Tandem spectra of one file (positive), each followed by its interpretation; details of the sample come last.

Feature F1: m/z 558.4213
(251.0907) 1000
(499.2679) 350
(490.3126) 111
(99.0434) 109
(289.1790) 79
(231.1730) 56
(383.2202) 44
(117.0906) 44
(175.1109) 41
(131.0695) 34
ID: Ion formula C27H60NO10+; adduct and structure open. This scan alone may not settle the call. It comes off at 7.7 min.

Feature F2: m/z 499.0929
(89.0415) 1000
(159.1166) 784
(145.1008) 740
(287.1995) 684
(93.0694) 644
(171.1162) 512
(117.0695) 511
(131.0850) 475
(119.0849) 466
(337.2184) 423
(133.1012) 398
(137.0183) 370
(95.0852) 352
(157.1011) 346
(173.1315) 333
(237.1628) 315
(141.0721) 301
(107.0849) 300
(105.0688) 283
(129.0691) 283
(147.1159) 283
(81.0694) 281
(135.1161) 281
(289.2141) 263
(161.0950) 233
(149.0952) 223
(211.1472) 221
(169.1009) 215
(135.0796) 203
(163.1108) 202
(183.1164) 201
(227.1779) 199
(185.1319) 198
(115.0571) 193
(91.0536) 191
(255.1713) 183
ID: Fragments with one fitting formula: 173.1315 C13H17+, 171.1162 C13H15+, 169.1009 C13H13+, 163.1108 C11H15O+, 161.0950 C11H13O+, 159.1166 C12H15+, 149.0952 C10H13O+, 147.1159 C11H15+, 145.1008 C11H13+, 135.1161 C10H15+, 135.0796 C9H11O+, 131.0850 C10H11+, 129.0691 C10H9+, 119.0849 C9H11+, 117.0695 C9H9+, 107.0849 C8H11+, 95.0852 C7H11+, 93.0694 C7H9+, 91.0536 C7H7+, 81.0694 C6H9+. Commonly read as 91.0536 (benzyl or tropylium), though other structures fit. It comes off at 7.4 min.

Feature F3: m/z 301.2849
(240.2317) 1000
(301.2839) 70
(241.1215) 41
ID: Likely formula C17H36N2O2 ([M+H]+, ion C17H37N2O2+). Confidence 0.85. It comes off at 7.4 min.
Possible structures for C17H36N2O2 [M+H]+ (probability): 0.49 lauramidopropyl dimethylamine oxide, CCCCCCCCCCCC(=O)NCCC[N+](C)(C)[O-]; 0.51 none of these
Annotated peaks: 240.2317 C15H30NO+ (loss of C2H7NO); 301.2839 precursor

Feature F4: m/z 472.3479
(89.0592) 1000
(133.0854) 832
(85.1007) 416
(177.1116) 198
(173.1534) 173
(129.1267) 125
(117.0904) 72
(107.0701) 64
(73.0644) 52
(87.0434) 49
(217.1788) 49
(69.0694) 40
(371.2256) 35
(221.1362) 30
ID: Tentatively CCCCCCOCCOCCOCCOCCOCCOCCOCCOCCO (C22H46O9, [M+NH4]+). Confidence 0.59. It comes off at 7.4 min.
Possible structures for C22H46O9 [M+NH4]+ (probability): 0.59 CCCCCCOCCOCCOCCOCCOCCOCCOCCOCCO; 0.08 CCC(C)CCOCCOCCOCCOCCOCCOCCOCCOCCO; 0.33 none of these
Annotated peaks: 69.0694 C5H9+; 73.0644 C4H9O+; 85.1007 C6H13+; 87.0434 C4H7O2+; 89.0592 C4H9O2+; 107.0701 C4H11O3+; 117.0904 C6H13O2+; 129.1267 C8H17O+; 133.0854 C6H13O3+; 173.1534 C10H21O2+; 177.1116 C8H17O4+; 217.1788 C12H25O3+

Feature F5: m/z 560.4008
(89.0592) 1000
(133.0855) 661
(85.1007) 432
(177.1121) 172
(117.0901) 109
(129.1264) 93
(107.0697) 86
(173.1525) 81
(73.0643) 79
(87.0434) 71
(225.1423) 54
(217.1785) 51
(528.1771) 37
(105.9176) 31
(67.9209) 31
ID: Tentatively CCCCCCOCCOCCOCCOCCOCCOCCOCCOCCOCCOCCO (C26H54O11, [M+NH4]+). Confidence 0.52. It comes off at 7.5 min.
Possible structures for C26H54O11 [M+NH4]+ (probability): 0.52 CCCCCCOCCOCCOCCOCCOCCOCCOCCOCCOCCOCCO; 0.03 CCC(C)CCOCCOCCOCCOCCOCCOCCOCCOCCOCCOCCO (in silico); 0.45 none of these
Annotated peaks: 73.0643 C4H9O+; 85.1007 C6H13+; 87.0434 C4H7O2+; 89.0592 C4H9O2+; 107.0697 C4H11O3+; 117.0901 C6H13O2+; 129.1264 C8H17O+; 133.0855 C6H13O3+; 173.1525 C10H21O2+; 177.1121 C8H17O4+; 217.1785 C12H25O3+

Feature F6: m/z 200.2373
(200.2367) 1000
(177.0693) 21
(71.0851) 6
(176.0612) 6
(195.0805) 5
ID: Tentative composition C13H30N+. It comes off at 7.7 min.

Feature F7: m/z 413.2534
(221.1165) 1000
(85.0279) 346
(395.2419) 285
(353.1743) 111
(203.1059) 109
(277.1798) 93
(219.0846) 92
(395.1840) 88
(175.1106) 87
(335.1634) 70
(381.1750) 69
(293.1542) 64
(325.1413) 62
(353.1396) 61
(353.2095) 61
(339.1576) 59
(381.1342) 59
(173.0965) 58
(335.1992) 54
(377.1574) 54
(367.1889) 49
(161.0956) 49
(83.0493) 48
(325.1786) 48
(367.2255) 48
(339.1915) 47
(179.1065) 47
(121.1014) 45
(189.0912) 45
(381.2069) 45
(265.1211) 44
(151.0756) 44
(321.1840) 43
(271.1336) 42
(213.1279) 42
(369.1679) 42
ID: Tentative composition C22H37O7+. Confidence 0.60. It comes off at 7.7 min.
Possible structures for C22H36O7 [M+H]+ (probability): 0.08 CC(C)(C)c1cc(CCC(=O)OCC(CO)(CO)CO)cc(C(C)(C)CO)c1O (in silico); 0.04 CC(C)(C)c1cc(CC(OCC(CO)(CO)CO)C(=O)O)cc(C(C)(C)C)c1O; 0.03 CC(C)(C)c1cc(CCC(=O)OCC(CO)(CO)CO)c(O)c(C(C)(C)C)c1O (in silico); 0.85 none of these
Annotated peaks: 83.0493 C5H7O+; 85.0279 C4H5O2+; 121.1014 C9H13+; 151.0756 C9H11O2+; 161.0956 C11H13O+; 175.1106 C12H15O+; 179.1065 C11H15O2+; 203.1059 C13H15O2+; 219.0846 C9H15O6+ (loss of C13H22O); 221.1165 C13H17O3+ (loss of C9H20O4); 325.1786 C21H25O3+ (loss of CH12O4); 395.2419 C22H35O6+ (loss of H2O)

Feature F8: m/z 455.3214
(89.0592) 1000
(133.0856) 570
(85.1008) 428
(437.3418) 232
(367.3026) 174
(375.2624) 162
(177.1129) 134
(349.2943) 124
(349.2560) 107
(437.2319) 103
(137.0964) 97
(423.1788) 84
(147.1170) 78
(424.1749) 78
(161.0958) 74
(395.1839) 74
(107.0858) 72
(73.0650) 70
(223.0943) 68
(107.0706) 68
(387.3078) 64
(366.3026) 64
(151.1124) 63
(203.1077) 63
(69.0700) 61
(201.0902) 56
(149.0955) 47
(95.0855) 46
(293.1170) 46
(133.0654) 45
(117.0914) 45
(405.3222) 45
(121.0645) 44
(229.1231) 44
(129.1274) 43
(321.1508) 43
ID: Tentative composition C22H47O9+. Confidence 0.70. It comes off at 7.4 min.
Annotated peaks: 69.0700 C5H9+; 73.0650 C4H9O+; 85.1008 C6H13+; 89.0592 C4H9O2+; 95.0855 C7H11+; 107.0706 C4H11O3+; 107.0858 C8H11+; 117.0914 C6H13O2+; 121.0645 C8H9O+; 129.1274 C8H17O+; 133.0856 C6H13O3+; 137.0964 C9H13O+; 147.1170 C11H15+; 149.0955 C10H13O+; 161.0958 C11H13O+; 201.0902 C13H13O2+; 349.2560 C18H37O6+ (loss of C4H10O3); 349.2943 C19H41O5+ (loss of C3H6O4)

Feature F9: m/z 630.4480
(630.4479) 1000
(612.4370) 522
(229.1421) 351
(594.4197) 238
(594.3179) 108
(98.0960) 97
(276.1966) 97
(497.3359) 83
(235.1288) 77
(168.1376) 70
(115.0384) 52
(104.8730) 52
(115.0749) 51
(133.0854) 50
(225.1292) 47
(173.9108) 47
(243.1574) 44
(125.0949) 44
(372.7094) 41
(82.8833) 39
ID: Ion formula C36H60N3O6+; adduct and structure open. This scan alone may not settle the call. It comes off at 7.5 min.

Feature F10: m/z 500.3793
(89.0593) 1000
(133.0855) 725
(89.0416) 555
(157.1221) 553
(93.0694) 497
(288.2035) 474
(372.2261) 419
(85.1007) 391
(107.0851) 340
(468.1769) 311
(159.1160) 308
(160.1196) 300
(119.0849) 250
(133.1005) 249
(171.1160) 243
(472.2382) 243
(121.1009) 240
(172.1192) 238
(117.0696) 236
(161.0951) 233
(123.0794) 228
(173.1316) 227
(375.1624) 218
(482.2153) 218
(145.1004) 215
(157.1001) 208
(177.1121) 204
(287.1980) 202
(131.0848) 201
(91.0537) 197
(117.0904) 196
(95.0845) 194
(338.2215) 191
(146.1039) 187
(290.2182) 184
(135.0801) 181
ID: [M+NH4]+ of C24H50O9, probably PPG (8), CC(O)COC(C)COC(C)COC(C)COC(C)COC(C)COC(C)COC(C)CO. This scan alone may not settle the call. Confidence 0.79. It comes off at 7.4 min.
Possible structures for C24H50O9 [M+NH4]+ (probability): 0.79 PPG (8), CC(O)COC(C)COC(C)COC(C)COC(C)COC(C)COC(C)COC(C)CO; 0.21 none of these
Annotated peaks: 85.1007 C6H13+; 89.0593 C4H9O2+; 91.0537 C7H7+; 93.0694 C7H9+; 95.0845 C7H11+; 107.0851 C8H11+; 117.0696 C9H9+; 117.0904 C6H13O2+; 119.0849 C9H11+; 121.1009 C9H13+; 123.0794 C8H11O+; 131.0848 C10H11+; 133.0855 C6H13O3+; 133.1005 C10H13+; 135.0801 C9H11O+; 145.1004 C11H13+; 157.1001 C12H13+; 157.1221 C9H17O2+; 159.1160 C12H15+; 161.0951 C11H13O+; 171.1160 C13H15+; 173.1316 C13H17+; 177.1121 C8H17O4+

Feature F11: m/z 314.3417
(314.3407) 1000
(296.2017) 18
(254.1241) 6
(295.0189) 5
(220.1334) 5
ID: Tentative composition C20H44NO+. It comes off at 7.7 min.

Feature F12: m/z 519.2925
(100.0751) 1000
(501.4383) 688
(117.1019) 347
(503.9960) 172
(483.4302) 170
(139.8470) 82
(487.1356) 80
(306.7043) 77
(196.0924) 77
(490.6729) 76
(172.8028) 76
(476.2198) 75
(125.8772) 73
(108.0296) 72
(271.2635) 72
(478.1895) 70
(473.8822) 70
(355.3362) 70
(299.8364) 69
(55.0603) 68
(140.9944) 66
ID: Fragments with one fitting formula: 117.1019 C5H13N2O+, 100.0751 C5H10NO+. It comes off at 7.6 min.

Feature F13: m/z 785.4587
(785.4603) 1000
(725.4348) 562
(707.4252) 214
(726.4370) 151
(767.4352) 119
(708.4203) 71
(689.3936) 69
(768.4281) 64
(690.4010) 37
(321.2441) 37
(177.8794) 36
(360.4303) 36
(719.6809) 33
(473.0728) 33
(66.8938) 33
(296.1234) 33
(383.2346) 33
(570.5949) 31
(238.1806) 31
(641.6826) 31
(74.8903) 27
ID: Neutral losses: NH3 to 768.4281, C2H4O2 to 725.4348. It comes off at 7.7 min.

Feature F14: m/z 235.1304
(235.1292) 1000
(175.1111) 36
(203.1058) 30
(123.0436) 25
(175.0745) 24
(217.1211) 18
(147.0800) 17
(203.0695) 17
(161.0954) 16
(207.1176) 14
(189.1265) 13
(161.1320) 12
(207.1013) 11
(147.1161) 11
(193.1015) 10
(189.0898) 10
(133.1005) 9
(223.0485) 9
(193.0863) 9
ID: Tentative composition C12H20NaO3+. It comes off at 7.5 min.

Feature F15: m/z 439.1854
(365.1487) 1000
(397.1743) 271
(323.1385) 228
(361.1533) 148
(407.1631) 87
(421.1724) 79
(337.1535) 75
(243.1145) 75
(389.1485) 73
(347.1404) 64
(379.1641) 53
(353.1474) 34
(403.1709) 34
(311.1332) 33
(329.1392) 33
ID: Likely formula C24H26N2O6 ([M+H]+, ion C24H27N2O6+). Confidence 0.86. It comes off at 7.4 min.
Annotated peaks: 323.1385 C19H19N2O3+ (loss of C5H8O3); 337.1535 C20H21N2O3+ (loss of C4H6O3); 361.1533 C22H21N2O3+ (loss of C2H6O3); 365.1487 C21H21N2O4+ (loss of C3H6O2); 379.1641 C22H23N2O4+ (loss of C2H4O2); 389.1485 C23H21N2O4+ (loss of CH6O2); 397.1743 C22H25N2O5+ (loss of C2H2O)

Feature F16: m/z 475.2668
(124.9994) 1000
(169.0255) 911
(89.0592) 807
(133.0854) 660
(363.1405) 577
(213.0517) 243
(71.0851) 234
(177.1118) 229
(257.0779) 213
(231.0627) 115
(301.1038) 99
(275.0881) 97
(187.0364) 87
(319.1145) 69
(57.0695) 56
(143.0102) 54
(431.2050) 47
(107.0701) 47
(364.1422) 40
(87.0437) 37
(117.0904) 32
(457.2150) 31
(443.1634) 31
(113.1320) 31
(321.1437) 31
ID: Fragments with one fitting formula: 133.0854 C6H13O3+, 89.0592 C4H9O2+, 71.0851 C5H11+, 57.0695 C4H9+. Commonly read as 133.0854 (polyethylene glycol unit), 89.0592 (polyethylene glycol unit), though other structures fit. Formula candidates: C25H40NaO7+ (89% of fragment height); C20H44O10P+ (92% of fragment height). It comes off at 7.5 min.

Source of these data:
Source given for the study: environmental samples
MS platform: LTQ Orbitrap Elite
Material: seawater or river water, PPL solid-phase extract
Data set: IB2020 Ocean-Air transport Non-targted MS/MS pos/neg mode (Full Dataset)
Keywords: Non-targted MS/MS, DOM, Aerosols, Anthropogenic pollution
